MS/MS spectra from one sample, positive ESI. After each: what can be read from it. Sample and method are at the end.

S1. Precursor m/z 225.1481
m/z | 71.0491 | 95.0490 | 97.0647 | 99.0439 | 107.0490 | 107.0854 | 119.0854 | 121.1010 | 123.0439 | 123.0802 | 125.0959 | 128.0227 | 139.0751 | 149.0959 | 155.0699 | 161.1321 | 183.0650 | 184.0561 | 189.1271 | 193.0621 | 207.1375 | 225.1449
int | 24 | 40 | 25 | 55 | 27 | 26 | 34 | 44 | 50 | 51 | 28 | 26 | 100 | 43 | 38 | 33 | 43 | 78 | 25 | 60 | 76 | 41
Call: C13H21O3+; most likely C13H20O3 as [M+H]+. No structure assigned. It comes off at 167 s.
Peaks: 71.0491 C4H7O+ | 95.0490 C6H7O+ | 97.0647 C6H9O+ | 99.0439 C5H7O2+ | 107.0490 C7H7O+ | 107.0854 C8H11+ | 119.0854 C9H11+ | 123.0439 C7H7O2+ | 123.0802 C8H11O+ | 139.0751 C8H11O2+ (loss of C5H10O) | 149.0959 C10H13O+ (loss of C3H8O2) | 155.0699 C8H11O3+ (loss of C5H10) | 161.1321 C12H17+ (loss of CH2O2 + H2O) | 189.1271 C13H17O+ (loss of 2 H2O) | 207.1375 C13H19O2+ (loss of H2O)

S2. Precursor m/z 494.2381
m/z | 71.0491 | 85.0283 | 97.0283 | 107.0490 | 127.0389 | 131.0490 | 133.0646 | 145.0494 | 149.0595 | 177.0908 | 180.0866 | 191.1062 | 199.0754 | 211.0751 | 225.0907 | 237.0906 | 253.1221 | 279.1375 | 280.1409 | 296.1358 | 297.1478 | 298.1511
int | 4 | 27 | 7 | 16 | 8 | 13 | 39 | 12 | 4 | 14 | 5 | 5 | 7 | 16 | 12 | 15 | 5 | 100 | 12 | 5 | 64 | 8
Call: C25H36NO9+; most likely C25H32O9 as [M+NH4]+. No structure assigned. It comes off at 177 s.
Peaks: 71.0491 C4H7O+ | 85.0283 C4H5O2+ | 97.0283 C5H5O2+ | 107.0490 C7H7O+ | 127.0389 C6H7O3+ | 131.0490 C9H7O+ | 133.0646 C9H9O+ | 145.0494 C6H9O4+ | 177.0908 C11H13O2+ | 180.0866 C6H14NO5+ | 191.1062 C12H15O2+ | 199.0754 C13H11O2+ | 211.0751 C14H11O2+ | 225.0907 C15H13O2+ | 237.0906 C16H13O2+ | 253.1221 C17H17O2+ | 297.1478 C19H21O3+
Structure candidates for C25H32O9 [M+NH4]+, most likely first: OCC1OC(Oc2ccc3cc2Oc2ccc(cc2)CCC(O)CC(O)CC3)C(O)C(O)C1O (in silico), p=10% | none of these, p=90%

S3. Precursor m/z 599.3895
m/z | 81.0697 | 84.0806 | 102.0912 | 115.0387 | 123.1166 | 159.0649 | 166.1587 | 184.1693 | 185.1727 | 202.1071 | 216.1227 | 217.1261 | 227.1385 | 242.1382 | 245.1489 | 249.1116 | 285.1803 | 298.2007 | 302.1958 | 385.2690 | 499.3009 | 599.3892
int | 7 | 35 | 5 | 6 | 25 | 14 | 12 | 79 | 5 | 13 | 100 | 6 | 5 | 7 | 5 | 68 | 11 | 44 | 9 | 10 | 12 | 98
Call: Ion formula probably C31H55N2O9+. It comes off at 165 s.
Peaks: 81.0697 C6H9+ | 84.0806 C5H10N+ | 102.0912 C5H12NO+ | 115.0387 C5H7O3+ | 123.1166 C9H15+ | 159.0649 C7H11O4+ | 166.1587 C11H20N+ | 184.1693 C11H22NO+ | 202.1071 C9H16NO4+ | 216.1227 C10H18NO4+ | 227.1385 C11H19N2O3+ | 242.1382 C12H20NO4+ | 245.1489 C11H21N2O4+ | 249.1116 C14H17O4+ | 285.1803 C14H25N2O4+ | 298.2007 C16H28NO4+ | 302.1958 C15H28NO5+ | 385.2690 C20H37N2O5+ | 499.3009 C25H43N2O8+ | 599.3892 C31H55N2O9+ (precursor)

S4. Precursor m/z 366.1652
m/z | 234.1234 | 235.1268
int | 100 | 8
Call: Neutral losses: C5H8O4 to 234.1234. Candidate ion formulas, none certain: C17H24N3O6+, score 0.62. If right, neutral C17H23N3O6, [M+H]+. It comes off at 174 s.

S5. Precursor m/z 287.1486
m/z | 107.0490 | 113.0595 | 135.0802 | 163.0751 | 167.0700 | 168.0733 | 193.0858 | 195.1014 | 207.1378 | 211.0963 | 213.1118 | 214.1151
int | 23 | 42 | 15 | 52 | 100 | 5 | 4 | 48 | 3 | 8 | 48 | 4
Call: C14H23O6+; most likely C14H22O6 as [M+H]+. No structure assigned. It comes off at 162 s.
Peaks: 107.0490 C7H7O+ | 113.0595 C6H9O2+ | 135.0802 C9H11O+ | 167.0700 C9H11O3+ | 193.0858 C11H13O3+ (loss of C3H10O3) | 195.1014 C11H15O3+ (loss of C3H8O3) | 211.0963 C11H15O4+ (loss of C3H8O2) | 213.1118 C11H17O4+ (loss of C3H6O2)
Structure candidates for C14H22O6 [M+H]+, most likely first: COc1cc(CCCO)cc(OC)c1OC(CO)CO, p=14% | none of these, p=86%

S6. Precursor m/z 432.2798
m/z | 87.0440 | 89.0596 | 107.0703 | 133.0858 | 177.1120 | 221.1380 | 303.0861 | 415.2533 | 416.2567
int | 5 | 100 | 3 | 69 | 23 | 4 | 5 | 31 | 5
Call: [M+NH4]+ of C18H38O10, probably Nonaethylene glycol, OCCOCCOCCOCCOCCOCCOCCOCCOCCO. It comes off at 173 s.
Peaks: 87.0440 C4H7O2+ | 89.0596 C4H9O2+ from *CCOCCO | 133.0858 C6H13O3+ from *CCOCCOCCO | 177.1120 C8H17O4+ from *CCOCCOCCOCCO | 221.1380 C10H21O5+ from *CCOCCOCCOCCOCCO | 415.2533 C18H39O10+ (loss of NH3)
Structure candidates for C18H38O10 [M+NH4]+, most likely first: Nonaethylene glycol, OCCOCCOCCOCCOCCOCCOCCOCCOCCO, p=88% | none of these, p=12%

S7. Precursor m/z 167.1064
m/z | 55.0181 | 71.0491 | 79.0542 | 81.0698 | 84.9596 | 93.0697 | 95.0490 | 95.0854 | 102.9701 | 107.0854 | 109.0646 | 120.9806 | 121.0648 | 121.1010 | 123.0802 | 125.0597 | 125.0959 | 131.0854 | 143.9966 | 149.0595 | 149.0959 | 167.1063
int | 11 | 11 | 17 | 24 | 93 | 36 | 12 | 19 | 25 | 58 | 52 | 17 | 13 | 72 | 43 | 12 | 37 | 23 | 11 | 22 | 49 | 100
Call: Ion formula C10H15O2+; adduct and structure open. It comes off at 167 s.
Peaks: 55.0181 C3H3O+ | 71.0491 C4H7O+ (loss of C6H8O) | 79.0542 C6H7+ (loss of C4H8O2) | 81.0698 C6H9+ (loss of C4H6O2) | 93.0697 C7H9+ (loss of C3H6O2) | 95.0490 C6H7O+ (loss of C4H8O) | 95.0854 C7H11+ (loss of C3H4O2) | 107.0854 C8H11+ (loss of C2H4O2) | 109.0646 C7H9O+ (loss of C3H6O) | 121.0648 C8H9O+ (loss of C2H6O) | 123.0802 C8H11O+ (loss of C2H4O) | 125.0597 C7H9O2+ (loss of C3H6) | 131.0854 C10H11+ (loss of 2 H2O) | 149.0959 C10H13O+ (loss of H2O) | 167.1063 C10H15O2+ (precursor)

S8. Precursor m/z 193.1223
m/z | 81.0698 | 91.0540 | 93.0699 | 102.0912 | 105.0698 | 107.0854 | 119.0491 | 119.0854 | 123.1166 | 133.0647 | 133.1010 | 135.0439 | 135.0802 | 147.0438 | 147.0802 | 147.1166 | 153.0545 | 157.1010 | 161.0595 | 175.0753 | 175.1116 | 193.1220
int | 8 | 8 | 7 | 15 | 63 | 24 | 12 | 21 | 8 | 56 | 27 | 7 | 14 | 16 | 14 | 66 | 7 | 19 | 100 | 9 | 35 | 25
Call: Ion formula C12H17O2+; adduct and structure open. It comes off at 174 s.
Peaks: 81.0698 C6H9+ | 91.0540 C7H7+ | 93.0699 C7H9+ | 105.0698 C8H9+ (loss of C4H8O2) | 107.0854 C8H11+ (loss of C4H6O2) | 119.0491 C8H7O+ (loss of C4H10O) | 119.0854 C9H11+ (loss of C3H6O2) | 123.1166 C9H15+ (loss of C3H2O2) | 133.0647 C9H9O+ (loss of C3H8O) | 133.1010 C10H13+ (loss of C2H4O2) | 135.0439 C8H7O2+ (loss of C4H10) | 135.0802 C9H11O+ (loss of C3H6O) | 147.0802 C10H11O+ (loss of C2H6O) | 147.1166 C11H15+ (loss of CH2O2) | 157.1010 C12H13+ (loss of 2 H2O) | 175.1116 C12H15O+ (loss of H2O) | 193.1220 C12H17O2+ (precursor)
Structure candidates for C12H16O2 [M+H]+, most likely first: Senkyunolide A, CCCCC1OC(=O)C2=C1CCC=C2, p=11% | none of these, p=89%

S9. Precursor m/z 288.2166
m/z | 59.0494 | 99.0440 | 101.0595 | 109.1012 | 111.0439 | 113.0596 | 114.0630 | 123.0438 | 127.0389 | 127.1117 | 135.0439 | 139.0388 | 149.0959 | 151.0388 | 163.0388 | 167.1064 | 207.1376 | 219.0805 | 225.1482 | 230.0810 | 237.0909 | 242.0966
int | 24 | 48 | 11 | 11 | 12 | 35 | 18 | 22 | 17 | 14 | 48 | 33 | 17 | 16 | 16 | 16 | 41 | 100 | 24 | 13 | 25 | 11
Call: Ion formula probably C15H30NO4+. This scan alone may not settle the call. It comes off at 174 s.
Peaks: 59.0494 C3H7O+ | 99.0440 C5H7O2+ | 101.0595 C5H9O2+ | 109.1012 C8H13+ | 111.0439 C6H7O2+ | 113.0596 C6H9O2+ | 123.0438 C7H7O2+ | 127.0389 C6H7O3+ | 127.1117 C8H15O+ | 135.0439 C8H7O2+ | 139.0388 C7H7O3+ | 149.0959 C10H13O+ | 207.1376 C13H19O2+ (loss of C2H11NO2) | 225.1482 C13H21O3+ (loss of C2H9NO)

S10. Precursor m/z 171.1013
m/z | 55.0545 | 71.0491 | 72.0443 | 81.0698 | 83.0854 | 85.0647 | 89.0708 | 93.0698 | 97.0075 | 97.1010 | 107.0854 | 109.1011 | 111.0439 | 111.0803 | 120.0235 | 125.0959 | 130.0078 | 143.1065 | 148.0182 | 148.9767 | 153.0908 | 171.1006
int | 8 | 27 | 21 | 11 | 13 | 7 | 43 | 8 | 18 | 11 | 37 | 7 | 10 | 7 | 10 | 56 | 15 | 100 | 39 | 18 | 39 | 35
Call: C9H15O3+; most likely C9H14O3 as [M+H]+. No structure assigned. It comes off at 172 s.
Peaks: 55.0545 C4H7+ | 71.0491 C4H7O+ | 81.0698 C6H9+ (loss of C3H6O3) | 83.0854 C6H11+ (loss of C3H4O3) | 85.0647 C5H9O+ (loss of C4H6O2) | 93.0698 C7H9+ (loss of C2H6O3) | 97.1010 C7H13+ (loss of C2H2O3) | 107.0854 C8H11+ (loss of CH2O2 + H2O) | 109.1011 C8H13+ (loss of CH2O3) | 111.0439 C6H7O2+ (loss of C3H8O) | 111.0803 C7H11O+ (loss of C2H4O2) | 143.1065 C8H15O2+ (loss of CO) | 153.0908 C9H13O2+ (loss of H2O) | 171.1006 C9H15O3+ (precursor)

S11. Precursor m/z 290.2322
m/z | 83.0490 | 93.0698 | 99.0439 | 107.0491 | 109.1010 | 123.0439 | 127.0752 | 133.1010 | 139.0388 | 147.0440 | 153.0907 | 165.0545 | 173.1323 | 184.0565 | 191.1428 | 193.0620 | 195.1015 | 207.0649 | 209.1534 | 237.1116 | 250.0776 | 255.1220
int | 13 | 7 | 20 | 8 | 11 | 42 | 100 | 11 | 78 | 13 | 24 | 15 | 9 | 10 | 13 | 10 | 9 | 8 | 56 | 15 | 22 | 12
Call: Ion formula probably C15H32NO4+. The call may need more than this one scan. It comes off at 171 s.
Peaks: 83.0490 C5H7O+ | 93.0698 C7H9+ | 99.0439 C5H7O2+ | 107.0491 C7H7O+ | 109.1010 C8H13+ | 123.0439 C7H7O2+ | 127.0752 C7H11O2+ | 133.1010 C10H13+ | 153.0907 C9H13O2+ | 173.1323 C13H17+ | 191.1428 C13H19O+ (loss of C2H13NO3) | 209.1534 C13H21O2+ (loss of C2H11NO2)
Structure candidates for C15H28O4 [M+NH4]+, most likely first: 10-O-butyl 1-O-methyl decanedioate, CCCCOC(=O)CCCCCCCCC(=O)OC, p=26% | none of these, p=74%

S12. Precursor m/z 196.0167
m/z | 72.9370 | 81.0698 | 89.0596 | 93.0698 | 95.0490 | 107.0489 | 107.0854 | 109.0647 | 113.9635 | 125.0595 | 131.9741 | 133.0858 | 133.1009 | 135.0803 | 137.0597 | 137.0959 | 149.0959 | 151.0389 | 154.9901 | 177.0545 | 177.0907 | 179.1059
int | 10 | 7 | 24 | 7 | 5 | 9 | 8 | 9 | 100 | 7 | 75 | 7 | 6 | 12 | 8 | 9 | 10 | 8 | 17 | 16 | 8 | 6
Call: Reads as iron adduct ion (FeC6H10N3O+). It comes off at 164 s.

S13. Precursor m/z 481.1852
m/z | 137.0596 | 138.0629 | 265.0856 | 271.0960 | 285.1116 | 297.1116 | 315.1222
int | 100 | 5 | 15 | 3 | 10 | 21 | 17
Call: Ion formula probably C27H29O8+. It comes off at 177 s.
Peaks: 137.0596 C8H9O2+ | 265.0856 C17H13O3+ | 285.1116 C17H17O4+ | 297.1116 C18H17O4+ | 315.1222 C18H19O5+

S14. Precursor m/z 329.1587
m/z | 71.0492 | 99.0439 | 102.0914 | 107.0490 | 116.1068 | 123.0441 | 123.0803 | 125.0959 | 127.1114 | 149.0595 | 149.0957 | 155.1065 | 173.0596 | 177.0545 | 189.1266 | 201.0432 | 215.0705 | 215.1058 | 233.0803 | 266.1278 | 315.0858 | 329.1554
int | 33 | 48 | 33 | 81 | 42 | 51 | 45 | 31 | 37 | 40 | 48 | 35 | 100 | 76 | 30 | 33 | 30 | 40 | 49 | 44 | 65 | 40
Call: C16H25O7+; most likely C16H24O7 as [M+H]+. No structure assigned. It comes off at 172 s.
Peaks: 71.0492 C4H7O+ | 99.0439 C5H7O2+ | 107.0490 C7H7O+ | 123.0441 C7H7O2+ | 123.0803 C8H11O+ | 127.1114 C8H15O+ | 149.0595 C9H9O2+ | 149.0957 C10H13O+ | 155.1065 C9H15O2+ | 173.0596 C11H9O2+ | 177.0545 C10H9O3+ | 189.1266 C13H17O+ | 215.0705 C13H11O3+ | 215.1058 C14H15O2+ | 233.0803 C13H13O4+ (loss of C3H12O3) | 329.1554 C16H25O7+ (precursor)

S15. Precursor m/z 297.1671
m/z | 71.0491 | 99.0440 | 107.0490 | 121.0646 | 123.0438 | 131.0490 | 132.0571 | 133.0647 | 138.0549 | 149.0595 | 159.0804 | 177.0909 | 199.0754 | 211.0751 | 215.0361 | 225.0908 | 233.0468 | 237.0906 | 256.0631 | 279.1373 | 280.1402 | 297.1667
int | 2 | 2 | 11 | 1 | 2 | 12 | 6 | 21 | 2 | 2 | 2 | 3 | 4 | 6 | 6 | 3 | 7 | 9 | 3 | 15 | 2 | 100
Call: Ion formula probably C14H26NaO5+. The call may need more than this one scan. It comes off at 177 s.

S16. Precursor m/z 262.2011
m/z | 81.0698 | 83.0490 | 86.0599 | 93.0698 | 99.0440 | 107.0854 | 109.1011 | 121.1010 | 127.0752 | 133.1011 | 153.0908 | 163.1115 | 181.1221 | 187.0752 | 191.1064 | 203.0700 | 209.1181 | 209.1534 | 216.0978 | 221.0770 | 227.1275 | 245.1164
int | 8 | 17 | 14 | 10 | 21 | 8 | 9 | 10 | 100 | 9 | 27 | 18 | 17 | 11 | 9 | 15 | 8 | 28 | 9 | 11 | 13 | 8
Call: Ion formula probably C13H28NO4+. It comes off at 172 s.
Peaks: 81.0698 C6H9+ | 83.0490 C5H7O+ | 93.0698 C7H9+ | 99.0440 C5H7O2+ | 107.0854 C8H11+ | 109.1011 C8H13+ | 127.0752 C7H11O2+ | 133.1011 C10H13+ | 163.1115 C11H15O+ (loss of C2H13NO3) | 181.1221 C11H17O2+ (loss of C2H11NO2) | 209.1534 C13H21O2+ (loss of 2 H2O + NH3)

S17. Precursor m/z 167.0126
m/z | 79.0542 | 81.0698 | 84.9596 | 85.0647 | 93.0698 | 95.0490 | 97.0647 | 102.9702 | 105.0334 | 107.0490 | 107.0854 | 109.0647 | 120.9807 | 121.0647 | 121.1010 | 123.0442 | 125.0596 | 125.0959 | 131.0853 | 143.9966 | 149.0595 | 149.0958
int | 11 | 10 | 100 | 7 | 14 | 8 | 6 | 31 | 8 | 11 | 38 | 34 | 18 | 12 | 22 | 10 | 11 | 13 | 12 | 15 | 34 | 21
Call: Reads as calcium adduct ion (CaC5H7N2O2+). It comes off at 163 s.

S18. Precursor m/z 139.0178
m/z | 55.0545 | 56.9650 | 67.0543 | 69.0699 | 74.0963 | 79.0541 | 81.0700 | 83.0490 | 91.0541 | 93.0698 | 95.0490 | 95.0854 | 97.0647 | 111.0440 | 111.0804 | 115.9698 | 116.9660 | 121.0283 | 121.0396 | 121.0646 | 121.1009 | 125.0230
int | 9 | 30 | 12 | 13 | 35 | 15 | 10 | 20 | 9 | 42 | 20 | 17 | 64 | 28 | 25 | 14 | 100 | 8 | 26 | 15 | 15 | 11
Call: Fragments with one fitting formula: 55.0545 C4H7+. It comes off at 176 s.

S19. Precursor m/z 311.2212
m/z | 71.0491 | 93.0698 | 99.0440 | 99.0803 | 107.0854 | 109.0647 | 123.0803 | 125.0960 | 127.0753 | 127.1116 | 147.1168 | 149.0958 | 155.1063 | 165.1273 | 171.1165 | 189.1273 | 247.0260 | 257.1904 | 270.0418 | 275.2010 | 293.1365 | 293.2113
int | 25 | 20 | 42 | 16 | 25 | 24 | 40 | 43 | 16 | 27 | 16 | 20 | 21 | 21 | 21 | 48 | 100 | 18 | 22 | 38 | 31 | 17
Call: Ion formula C18H31O4+; adduct and structure open. It comes off at 172 s.
Peaks: 71.0491 C4H7O+ | 93.0698 C7H9+ | 99.0440 C5H7O2+ | 99.0803 C6H11O+ | 107.0854 C8H11+ | 109.0647 C7H9O+ | 123.0803 C8H11O+ | 127.0753 C7H11O2+ | 127.1116 C8H15O+ | 147.1168 C11H15+ | 149.0958 C10H13O+ | 155.1063 C9H15O2+ | 165.1273 C11H17O+ | 171.1165 C13H15+ | 257.1904 C18H25O+ (loss of 3 H2O) | 275.2010 C18H27O2+ (loss of 2 H2O) | 293.2113 C18H29O3+ (loss of H2O)

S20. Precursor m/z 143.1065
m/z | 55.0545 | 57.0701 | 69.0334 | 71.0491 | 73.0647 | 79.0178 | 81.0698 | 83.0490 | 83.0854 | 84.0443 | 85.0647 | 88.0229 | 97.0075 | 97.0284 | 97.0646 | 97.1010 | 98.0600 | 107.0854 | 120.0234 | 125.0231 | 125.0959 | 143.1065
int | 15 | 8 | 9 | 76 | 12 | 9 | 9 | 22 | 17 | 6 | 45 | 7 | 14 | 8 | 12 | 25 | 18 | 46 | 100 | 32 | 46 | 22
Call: Ion formula C8H15O2+; adduct and structure open. It comes off at 169 s.
Peaks: 55.0545 C4H7+ (loss of C4H8O2) | 57.0701 C4H9+ (loss of C4H6O2) | 69.0334 C4H5O+ (loss of C4H10O) | 71.0491 C4H7O+ (loss of C4H8O) | 73.0647 C4H9O+ (loss of C4H6O) | 81.0698 C6H9+ (loss of C2H6O2) | 83.0490 C5H7O+ (loss of C3H8O) | 83.0854 C6H11+ (loss of C2H4O2) | 85.0647 C5H9O+ (loss of C3H6O) | 97.0646 C6H9O+ (loss of C2H6O) | 97.1010 C7H13+ (loss of CH2O2) | 107.0854 C8H11+ (loss of 2 H2O) | 143.1065 C8H15O2+ (precursor)

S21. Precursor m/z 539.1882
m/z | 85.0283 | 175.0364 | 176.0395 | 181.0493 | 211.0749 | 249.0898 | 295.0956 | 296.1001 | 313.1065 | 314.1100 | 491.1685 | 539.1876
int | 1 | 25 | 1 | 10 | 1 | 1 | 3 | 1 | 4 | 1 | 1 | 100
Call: Ion formula probably C27H32NaO10+. This scan alone may not settle the call. It comes off at 172 s.
Peaks: 175.0364 C8H8NaO3+ | 181.0493 C9H9O4+ | 211.0749 C14H11O2+ | 295.0956 C18H15O4+ | 313.1065 C18H17O5+ | 491.1685 C26H28NaO8+ (loss of CH4O2) | 539.1876 C27H32NaO10+ (precursor)
Structure candidates for C27H32O10 [M+Na]+, most likely first: COc1cc(C(O)C(CO)Oc2ccc(C(O)C(CO)c3ccc(O)c(OC)c3)cc2OC)ccc1O, p=15% | none of these, p=85%

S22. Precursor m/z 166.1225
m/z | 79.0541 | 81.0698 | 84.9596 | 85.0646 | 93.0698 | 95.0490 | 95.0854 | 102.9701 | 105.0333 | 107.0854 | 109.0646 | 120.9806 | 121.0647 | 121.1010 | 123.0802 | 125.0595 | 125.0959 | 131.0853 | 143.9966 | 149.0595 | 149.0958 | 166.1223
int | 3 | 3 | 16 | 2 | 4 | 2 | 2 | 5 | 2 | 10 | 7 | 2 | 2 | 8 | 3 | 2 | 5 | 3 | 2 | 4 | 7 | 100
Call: Ion formula C10H16NO+; adduct and structure open. It comes off at 169 s.
Peaks: 79.0541 C6H7+ (loss of C4H9NO) | 81.0698 C6H9+ (loss of C4H7NO) | 85.0646 C5H9O+ (loss of C5H7N) | 93.0698 C7H9+ (loss of C3H7NO) | 95.0490 C6H7O+ (loss of C4H9N) | 95.0854 C7H11+ (loss of C3H5NO) | 107.0854 C8H11+ (loss of C2H5NO) | 109.0646 C7H9O+ (loss of C3H7N) | 121.0647 C8H9O+ (loss of C2H7N) | 123.0802 C8H11O+ (loss of C2H5N) | 131.0853 C10H11+ (loss of H2O + NH3) | 149.0958 C10H13O+ (loss of NH3) | 166.1223 C10H16NO+ (precursor)

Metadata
Source given for the study: built environment
Acquired on: Q Exactive
Study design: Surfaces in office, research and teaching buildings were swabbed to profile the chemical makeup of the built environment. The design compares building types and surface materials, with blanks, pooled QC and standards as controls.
Method: C18 positive ESI Q Exactive Plus
Extract: 50% ethanol
Dataset: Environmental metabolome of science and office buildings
Keywords: built environment
Accession: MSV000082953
